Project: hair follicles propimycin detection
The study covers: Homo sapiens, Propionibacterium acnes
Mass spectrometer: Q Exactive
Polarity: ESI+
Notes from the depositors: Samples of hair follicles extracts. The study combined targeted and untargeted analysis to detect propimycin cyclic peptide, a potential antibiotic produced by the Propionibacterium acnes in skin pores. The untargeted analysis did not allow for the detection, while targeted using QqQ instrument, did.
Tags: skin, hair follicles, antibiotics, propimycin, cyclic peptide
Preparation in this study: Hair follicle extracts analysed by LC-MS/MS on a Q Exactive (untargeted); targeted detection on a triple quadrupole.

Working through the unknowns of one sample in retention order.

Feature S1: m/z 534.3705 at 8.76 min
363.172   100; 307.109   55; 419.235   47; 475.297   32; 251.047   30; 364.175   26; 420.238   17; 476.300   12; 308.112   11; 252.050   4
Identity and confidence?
Neutral losses: C3H9N to 475.297. C31H53NO4P+; most likely C31H49O4P as [M+NH4]+. No structure assigned. Estimated probability 0.73.
Possible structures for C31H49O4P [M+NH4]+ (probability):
- CC(C)OP(=O)(Oc1ccc(C(C)(C)C)cc1C(C)(C)C)Oc1ccc(C(C)(C)C)cc1C(C)(C)C (in silico) 9%
- CCCOP(=O)(Oc1ccc(C(C)(C)C)cc1C(C)(C)C)Oc1ccc(C(C)(C)C)cc1C(C)(C)C (in silico) 7%
- other 84%

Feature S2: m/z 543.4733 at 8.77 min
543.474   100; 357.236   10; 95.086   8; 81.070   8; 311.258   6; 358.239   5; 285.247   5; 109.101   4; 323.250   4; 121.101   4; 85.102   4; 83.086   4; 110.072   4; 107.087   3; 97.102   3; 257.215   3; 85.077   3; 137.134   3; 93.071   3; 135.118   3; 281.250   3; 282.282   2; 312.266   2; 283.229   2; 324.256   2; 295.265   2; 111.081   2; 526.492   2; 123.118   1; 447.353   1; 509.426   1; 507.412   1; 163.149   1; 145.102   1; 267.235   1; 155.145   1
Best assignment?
Fragments with one fitting formula: 121.101 C9H13+, 109.101 C8H13+, 107.087 C8H11+, 97.102 C7H13+, 95.086 C7H11+, 85.102 C6H13+, 83.086 C6H11+, 81.070 C6H9+.

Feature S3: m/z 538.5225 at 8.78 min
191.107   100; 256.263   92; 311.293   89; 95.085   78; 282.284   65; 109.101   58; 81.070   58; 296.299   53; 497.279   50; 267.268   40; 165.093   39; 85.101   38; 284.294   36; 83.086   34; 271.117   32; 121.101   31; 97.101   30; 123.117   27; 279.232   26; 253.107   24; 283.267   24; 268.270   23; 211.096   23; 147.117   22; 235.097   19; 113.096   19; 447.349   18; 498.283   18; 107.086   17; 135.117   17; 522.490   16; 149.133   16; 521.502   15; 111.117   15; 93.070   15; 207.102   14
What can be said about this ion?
Fragments with one fitting formula: 123.117 C9H15+, 121.101 C9H13+, 109.101 C8H13+, 97.101 C7H13+, 95.085 C7H11+, 85.101 C6H13+, 83.086 C6H11+, 81.070 C6H9+. Formula candidates: C34H68NO3+ (72% of fragment height).

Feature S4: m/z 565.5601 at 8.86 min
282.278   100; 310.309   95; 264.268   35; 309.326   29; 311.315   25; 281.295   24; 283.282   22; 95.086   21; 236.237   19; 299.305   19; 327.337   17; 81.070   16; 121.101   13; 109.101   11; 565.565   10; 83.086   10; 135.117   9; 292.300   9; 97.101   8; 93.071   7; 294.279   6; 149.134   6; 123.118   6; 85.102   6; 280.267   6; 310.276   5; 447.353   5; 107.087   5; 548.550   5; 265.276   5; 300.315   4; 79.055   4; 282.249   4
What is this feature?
Fragments with one fitting formula: 135.117 C10H15+, 121.101 C9H13+, 109.101 C8H13+, 97.101 C7H13+, 95.086 C7H11+, 93.071 C7H9+, 83.086 C6H11+, 81.070 C6H9+.

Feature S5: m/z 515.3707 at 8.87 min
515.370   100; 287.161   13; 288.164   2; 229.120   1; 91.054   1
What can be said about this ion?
C30H52NaO5+; most likely C30H52O5 as [M+Na]+. No structure assigned. Estimated probability 0.72.
Possible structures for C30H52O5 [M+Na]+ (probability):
- 2-[2-(2-phenylmethoxypropoxy)propoxy]propyl tetradecanoate, CCCCCCCCCCCCCC(=O)OCC(C)OCC(C)OCC(C)OCc1ccccc1 13%
- CCCCCCCCCCCCCC(=O)OC1CCC2(CO2)C(C2(C)OC2CC=C(C)C)C1OC (in silico) 12%
- other 75%

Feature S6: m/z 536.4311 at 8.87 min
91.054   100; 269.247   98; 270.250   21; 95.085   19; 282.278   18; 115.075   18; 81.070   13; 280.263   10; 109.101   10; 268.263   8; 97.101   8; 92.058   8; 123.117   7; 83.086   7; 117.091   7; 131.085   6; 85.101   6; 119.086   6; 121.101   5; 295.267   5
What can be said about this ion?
Fragments with one fitting formula: 131.085 C10H11+, 123.117 C9H15+, 109.101 C8H13+, 97.101 C7H13+, 95.085 C7H11+, 91.054 C7H7+, 83.086 C6H11+, 81.070 C6H9+. Often a marker: 91.054 (benzyl or tropylium); isomers are possible. Formula candidates: C32H58NO5+ (87% of fragment height). The first would be C32H54O5 as [M+NH4]+.

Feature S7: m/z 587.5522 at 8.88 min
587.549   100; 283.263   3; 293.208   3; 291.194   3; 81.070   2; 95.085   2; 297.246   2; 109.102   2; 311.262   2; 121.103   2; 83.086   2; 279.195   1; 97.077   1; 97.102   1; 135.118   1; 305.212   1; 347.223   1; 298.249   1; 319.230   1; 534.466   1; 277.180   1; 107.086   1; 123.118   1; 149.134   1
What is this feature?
Tentative composition C36H72N2NaO2+. Another ion of the same compound would help confirm this.

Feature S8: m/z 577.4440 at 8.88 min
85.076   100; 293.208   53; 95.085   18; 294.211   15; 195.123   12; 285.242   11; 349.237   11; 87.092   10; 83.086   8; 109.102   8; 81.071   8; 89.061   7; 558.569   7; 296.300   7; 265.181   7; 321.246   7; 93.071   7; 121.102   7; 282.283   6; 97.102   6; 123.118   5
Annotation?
Tentative composition C33H62NaO6+. Another ion of the same compound would help confirm this.

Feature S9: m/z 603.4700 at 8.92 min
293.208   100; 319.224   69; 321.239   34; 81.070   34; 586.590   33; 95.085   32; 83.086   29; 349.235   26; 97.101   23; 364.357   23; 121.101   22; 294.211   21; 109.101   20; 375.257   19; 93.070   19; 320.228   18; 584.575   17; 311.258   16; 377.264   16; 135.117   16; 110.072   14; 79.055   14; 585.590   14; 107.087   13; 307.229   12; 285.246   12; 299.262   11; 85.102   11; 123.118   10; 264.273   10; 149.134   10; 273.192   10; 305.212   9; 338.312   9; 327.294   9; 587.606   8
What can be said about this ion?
Fragments with one fitting formula: 135.117 C10H15+, 121.101 C9H13+, 109.101 C8H13+, 97.101 C7H13+, 95.085 C7H11+, 93.070 C7H9+, 83.086 C6H11+, 81.070 C6H9+.

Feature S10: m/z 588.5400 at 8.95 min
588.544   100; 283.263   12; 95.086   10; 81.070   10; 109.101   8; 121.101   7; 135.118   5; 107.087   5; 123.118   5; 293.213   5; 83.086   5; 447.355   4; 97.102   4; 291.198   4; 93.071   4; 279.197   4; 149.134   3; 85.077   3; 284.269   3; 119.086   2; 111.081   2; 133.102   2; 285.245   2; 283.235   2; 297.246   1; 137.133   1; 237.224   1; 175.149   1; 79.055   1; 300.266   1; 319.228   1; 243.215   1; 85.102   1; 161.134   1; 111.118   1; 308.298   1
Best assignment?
Fragments with one fitting formula: 121.101 C9H13+, 109.101 C8H13+, 107.087 C8H11+, 97.102 C7H13+, 95.086 C7H11+, 93.071 C7H9+, 83.086 C6H11+, 81.070 C6H9+.

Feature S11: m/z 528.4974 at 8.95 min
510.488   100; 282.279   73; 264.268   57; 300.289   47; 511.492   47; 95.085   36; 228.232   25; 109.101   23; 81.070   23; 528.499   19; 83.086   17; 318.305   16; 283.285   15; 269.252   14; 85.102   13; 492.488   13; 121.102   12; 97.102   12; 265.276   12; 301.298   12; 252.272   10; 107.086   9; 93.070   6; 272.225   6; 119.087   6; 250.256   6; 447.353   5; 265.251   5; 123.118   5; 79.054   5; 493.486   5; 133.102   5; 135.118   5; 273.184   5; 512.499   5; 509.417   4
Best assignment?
Neutral losses: H2O to 510.488. Tentatively the lipid Cer 32:0;O3 (C32H65NO4, [M+H]+). Estimated probability 0.66.

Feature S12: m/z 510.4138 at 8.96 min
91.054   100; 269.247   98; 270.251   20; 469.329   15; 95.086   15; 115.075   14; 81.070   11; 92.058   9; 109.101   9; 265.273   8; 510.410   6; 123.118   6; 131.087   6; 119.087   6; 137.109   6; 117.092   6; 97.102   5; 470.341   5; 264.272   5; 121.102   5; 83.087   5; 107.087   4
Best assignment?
Tentatively 2-[2-(2-phenylmethoxypropoxy)propoxy]propyl tetradecanoate, CCCCCCCCCCCCCC(=O)OCC(C)OCC(C)OCC(C)OCc1ccccc1 or a related isomer (C30H52O5, [M+NH4]+). Class: Benzene and substituted derivatives. Estimated probability 0.50.
Possible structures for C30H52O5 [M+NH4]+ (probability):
- 2-[2-(2-phenylmethoxypropoxy)propoxy]propyl tetradecanoate, CCCCCCCCCCCCCC(=O)OCC(C)OCC(C)OCC(C)OCc1ccccc1 39%
- CCCCCCCCCCCCCC(=O)OC(C)COC(C)COC(C)COCc1ccccc1 28%
- other 33%

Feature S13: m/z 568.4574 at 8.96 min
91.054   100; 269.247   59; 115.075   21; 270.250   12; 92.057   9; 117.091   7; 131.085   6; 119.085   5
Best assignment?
C33H62NO6+; most likely C33H58O6 as [M+NH4]+. No structure assigned. Class: Benzene and substituted derivatives. Estimated probability 0.87.
Possible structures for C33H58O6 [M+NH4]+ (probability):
- CCCCCCCCCCCCCC(=O)OCC(C)OCC(C)OCC(C)OCC(C)OCc1ccccc1 (in silico) 7%
- CCCCCCCCCCCCCC(=O)OC(C)COC(C)COC(C)COC(C)COCc1ccccc1 (in silico) 3%
- other 90%

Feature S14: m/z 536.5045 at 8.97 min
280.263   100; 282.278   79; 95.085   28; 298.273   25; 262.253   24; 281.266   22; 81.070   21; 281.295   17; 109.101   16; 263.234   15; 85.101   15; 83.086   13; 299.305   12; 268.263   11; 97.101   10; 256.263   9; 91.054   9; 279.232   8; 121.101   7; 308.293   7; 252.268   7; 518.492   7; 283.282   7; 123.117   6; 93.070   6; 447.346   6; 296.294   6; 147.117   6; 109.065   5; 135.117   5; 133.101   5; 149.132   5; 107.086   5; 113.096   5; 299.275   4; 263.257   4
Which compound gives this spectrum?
C34H66NO3+; most likely C34H65NO3 as [M+H]+. No structure assigned. Estimated probability 0.89.
Possible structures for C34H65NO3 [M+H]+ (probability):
- CCCCCCCCCCCCCC=CC(O)C(C=O)NC(=O)CCCCCCCCCCCCCCC 13%
- other 87%

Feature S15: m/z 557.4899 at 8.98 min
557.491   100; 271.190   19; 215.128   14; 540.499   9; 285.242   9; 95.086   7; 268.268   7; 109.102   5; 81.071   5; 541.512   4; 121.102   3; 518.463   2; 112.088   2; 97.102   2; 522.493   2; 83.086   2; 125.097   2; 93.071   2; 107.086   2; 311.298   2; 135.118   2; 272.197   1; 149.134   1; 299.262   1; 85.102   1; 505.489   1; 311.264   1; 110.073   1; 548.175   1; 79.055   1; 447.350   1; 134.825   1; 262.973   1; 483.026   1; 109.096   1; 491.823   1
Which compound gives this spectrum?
Fragments with one fitting formula: 125.097 C8H13O+, 121.102 C9H13+, 107.086 C8H11+, 97.102 C7H13+, 95.086 C7H11+, 93.071 C7H9+, 83.086 C6H11+, 81.071 C6H9+.

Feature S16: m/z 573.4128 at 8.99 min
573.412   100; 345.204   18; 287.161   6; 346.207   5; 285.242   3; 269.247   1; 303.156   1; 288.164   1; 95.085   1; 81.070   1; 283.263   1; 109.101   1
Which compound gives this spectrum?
C33H58NaO6+; most likely C33H58O6 as [M+Na]+. No structure assigned. Class: Benzene and substituted derivatives. Another ion of the same compound would help confirm this. Estimated probability 0.81.
